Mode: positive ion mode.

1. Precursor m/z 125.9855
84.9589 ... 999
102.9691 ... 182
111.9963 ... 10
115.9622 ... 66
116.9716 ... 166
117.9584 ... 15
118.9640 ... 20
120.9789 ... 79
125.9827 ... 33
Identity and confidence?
Likely inorganic or metal-containing ion. (p = 0.80). Retention time: 14.7 min.

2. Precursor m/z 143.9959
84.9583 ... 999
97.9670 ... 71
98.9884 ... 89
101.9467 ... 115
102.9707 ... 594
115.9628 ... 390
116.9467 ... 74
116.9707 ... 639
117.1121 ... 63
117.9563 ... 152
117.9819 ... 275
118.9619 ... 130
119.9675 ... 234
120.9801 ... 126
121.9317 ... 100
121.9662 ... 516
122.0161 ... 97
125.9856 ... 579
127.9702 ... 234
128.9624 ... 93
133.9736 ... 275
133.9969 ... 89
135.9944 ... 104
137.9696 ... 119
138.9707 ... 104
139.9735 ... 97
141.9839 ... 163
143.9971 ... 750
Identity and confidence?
Likely inorganic or metal-containing ion. A better scan would help confirm this. (p = 0.78). Retention time: 14.7 min.

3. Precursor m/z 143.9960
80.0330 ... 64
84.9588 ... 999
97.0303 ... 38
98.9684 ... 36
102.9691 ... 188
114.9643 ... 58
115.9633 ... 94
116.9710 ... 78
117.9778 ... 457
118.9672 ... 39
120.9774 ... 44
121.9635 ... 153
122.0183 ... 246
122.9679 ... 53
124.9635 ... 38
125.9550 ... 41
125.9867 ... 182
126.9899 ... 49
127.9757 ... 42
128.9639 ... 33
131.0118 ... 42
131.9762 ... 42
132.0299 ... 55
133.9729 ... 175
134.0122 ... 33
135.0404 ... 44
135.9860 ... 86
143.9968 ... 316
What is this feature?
Likely inorganic or metal-containing ion. (p = 0.80). Retention time: 14.7 min.

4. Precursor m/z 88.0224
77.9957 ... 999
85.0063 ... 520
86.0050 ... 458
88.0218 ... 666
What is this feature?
Composition C3H6NS+; not identified further. A better scan would help confirm this. Retention time: 14.7 min.

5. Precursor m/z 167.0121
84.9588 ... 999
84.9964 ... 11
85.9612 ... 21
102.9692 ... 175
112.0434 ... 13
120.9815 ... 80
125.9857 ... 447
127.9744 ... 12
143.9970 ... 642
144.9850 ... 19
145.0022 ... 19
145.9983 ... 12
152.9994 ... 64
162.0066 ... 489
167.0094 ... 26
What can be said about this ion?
Likely inorganic or metal-containing ion. (p = 0.80). Retention time: 14.7 min.

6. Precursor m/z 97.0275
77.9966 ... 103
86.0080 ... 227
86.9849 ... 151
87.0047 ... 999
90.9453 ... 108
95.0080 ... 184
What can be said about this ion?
Best ion formula, uncertain: C5H5O2+. A better scan would help confirm this. Some main peaks are unassigned, so the spectrum may be mixed. Retention time: 14.7 min.

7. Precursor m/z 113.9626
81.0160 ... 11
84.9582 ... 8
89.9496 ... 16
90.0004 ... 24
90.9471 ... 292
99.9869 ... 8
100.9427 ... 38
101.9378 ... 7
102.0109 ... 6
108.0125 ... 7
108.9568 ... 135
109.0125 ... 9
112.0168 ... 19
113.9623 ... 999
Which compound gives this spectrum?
Likely inorganic or metal-containing ion. A better scan would help confirm this. (p = 0.77). Retention time: 14.7 min.

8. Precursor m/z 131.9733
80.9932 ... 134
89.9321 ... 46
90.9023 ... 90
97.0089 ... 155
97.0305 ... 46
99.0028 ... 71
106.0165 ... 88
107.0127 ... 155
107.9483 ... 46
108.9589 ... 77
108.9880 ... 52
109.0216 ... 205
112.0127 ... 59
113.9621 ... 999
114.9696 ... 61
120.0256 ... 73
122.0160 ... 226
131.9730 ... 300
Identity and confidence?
Reads as iron adduct ion (FeC2H6NO2+). A better scan would help confirm this. (p = 0.92). Retention time: 14.7 min.

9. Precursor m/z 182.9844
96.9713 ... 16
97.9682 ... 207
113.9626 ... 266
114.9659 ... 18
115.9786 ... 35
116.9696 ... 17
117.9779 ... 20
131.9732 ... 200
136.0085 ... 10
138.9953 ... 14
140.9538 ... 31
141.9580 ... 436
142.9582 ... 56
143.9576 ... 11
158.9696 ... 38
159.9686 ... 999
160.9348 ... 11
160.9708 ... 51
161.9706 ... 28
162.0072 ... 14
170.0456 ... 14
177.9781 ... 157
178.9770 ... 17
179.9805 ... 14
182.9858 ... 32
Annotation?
Likely inorganic or metal-containing ion. (p = 0.80). Retention time: 14.7 min.

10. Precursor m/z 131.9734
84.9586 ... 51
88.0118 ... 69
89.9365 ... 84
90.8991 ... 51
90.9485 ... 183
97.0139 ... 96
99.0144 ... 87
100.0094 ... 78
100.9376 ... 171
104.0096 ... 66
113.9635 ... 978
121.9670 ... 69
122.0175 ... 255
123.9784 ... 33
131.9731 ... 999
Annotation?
Reads as iron adduct ion (FeC2H6NO2+). (p = 0.97). Retention time: 14.8 min.

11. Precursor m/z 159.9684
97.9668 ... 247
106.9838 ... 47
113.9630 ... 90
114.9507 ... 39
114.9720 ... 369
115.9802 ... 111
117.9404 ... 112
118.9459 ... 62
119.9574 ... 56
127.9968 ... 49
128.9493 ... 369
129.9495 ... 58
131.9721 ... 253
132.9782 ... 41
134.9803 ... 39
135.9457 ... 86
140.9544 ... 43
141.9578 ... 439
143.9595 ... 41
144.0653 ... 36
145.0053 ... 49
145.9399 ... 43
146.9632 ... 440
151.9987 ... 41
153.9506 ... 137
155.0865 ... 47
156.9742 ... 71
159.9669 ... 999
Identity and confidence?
Likely inorganic or metal-containing ion. (p = 0.80). Retention time: 14.8 min.

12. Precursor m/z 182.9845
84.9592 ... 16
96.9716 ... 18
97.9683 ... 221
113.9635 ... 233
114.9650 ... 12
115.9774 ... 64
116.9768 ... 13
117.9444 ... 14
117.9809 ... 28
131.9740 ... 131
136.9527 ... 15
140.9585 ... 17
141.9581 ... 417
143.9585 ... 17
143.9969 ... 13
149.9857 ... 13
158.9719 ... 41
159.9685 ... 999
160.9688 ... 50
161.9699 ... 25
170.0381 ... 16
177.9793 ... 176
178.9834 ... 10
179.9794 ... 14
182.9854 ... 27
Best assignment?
Likely inorganic or metal-containing ion. (p = 0.80). Retention time: 14.8 min.

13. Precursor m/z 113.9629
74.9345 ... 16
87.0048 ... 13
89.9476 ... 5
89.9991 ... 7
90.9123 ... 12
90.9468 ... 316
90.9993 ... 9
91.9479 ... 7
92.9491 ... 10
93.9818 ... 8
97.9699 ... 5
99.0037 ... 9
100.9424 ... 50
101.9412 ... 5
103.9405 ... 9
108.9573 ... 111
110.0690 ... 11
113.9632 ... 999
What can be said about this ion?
Reads as iron adduct ion (FeC2H4NO+). A better scan would help confirm this. (p = 0.92). Retention time: 14.8 min.

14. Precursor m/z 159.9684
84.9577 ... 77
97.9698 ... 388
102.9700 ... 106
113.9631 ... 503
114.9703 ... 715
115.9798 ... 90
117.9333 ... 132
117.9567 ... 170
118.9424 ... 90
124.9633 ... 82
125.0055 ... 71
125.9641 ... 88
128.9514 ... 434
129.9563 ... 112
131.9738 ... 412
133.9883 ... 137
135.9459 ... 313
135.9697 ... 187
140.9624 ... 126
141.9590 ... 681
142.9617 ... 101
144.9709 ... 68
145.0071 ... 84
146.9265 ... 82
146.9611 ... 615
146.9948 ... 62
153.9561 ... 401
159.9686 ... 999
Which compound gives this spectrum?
Likely inorganic or metal-containing ion. (p = 0.80). Retention time: 14.8 min.

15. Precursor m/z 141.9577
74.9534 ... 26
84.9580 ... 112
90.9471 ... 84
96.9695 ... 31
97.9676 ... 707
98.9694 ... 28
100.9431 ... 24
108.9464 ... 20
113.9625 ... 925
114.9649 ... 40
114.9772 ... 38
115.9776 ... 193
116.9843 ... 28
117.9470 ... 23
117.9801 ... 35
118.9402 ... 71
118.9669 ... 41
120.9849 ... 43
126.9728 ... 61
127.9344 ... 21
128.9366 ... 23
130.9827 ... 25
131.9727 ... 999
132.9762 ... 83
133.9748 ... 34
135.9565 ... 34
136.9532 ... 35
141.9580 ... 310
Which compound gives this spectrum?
Likely inorganic or metal-containing ion. (p = 0.80). Retention time: 14.8 min.

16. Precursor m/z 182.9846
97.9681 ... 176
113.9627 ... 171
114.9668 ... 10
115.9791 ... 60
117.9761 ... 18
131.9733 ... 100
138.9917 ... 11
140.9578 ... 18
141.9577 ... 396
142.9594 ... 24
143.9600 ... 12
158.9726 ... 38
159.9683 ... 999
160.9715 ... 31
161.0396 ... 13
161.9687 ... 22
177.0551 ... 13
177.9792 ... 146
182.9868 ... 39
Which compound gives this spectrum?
Likely inorganic or metal-containing ion. (p = 0.80). Retention time: 14.8 min.

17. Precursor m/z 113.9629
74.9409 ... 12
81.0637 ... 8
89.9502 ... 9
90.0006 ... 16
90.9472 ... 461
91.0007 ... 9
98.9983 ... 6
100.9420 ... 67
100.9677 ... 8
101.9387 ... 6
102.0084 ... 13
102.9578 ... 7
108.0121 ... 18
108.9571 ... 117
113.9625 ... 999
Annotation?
Reads as iron adduct ion (FeC2H4NO+). A better scan would help confirm this. (p = 0.94). Retention time: 14.8 min.

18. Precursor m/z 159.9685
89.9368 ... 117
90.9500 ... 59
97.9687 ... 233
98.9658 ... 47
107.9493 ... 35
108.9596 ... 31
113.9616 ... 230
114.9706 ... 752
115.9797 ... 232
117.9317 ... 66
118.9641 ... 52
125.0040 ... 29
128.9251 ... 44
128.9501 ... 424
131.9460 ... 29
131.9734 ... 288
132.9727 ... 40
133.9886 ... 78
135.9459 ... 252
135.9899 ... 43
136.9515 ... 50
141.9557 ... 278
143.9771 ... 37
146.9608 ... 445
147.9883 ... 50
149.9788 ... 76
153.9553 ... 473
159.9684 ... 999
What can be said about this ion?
Likely inorganic or metal-containing ion. (p = 0.80). Retention time: 14.8 min.

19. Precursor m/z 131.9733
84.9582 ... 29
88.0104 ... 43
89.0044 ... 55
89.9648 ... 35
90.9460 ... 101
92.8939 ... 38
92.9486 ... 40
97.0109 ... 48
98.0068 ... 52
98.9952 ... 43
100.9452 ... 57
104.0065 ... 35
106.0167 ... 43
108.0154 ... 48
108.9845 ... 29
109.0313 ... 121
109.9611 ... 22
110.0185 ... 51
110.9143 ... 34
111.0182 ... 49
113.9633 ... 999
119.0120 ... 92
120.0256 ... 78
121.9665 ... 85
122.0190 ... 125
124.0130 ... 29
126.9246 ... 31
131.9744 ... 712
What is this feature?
Reads as iron adduct ion (FeC2H6NO2+). (p = 0.97). Retention time: 14.8 min.

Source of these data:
Source: Citrus sinensis
Instrument: maXis 4G
Preparation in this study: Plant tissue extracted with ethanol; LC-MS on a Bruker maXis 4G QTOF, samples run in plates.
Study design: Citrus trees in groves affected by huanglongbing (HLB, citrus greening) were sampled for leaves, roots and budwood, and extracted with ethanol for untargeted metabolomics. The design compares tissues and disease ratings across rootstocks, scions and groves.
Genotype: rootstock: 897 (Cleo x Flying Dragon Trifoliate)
Health: Sick
Strain: Ruby Red
Material: Roots
Hlb disease rating: 4.5
Title: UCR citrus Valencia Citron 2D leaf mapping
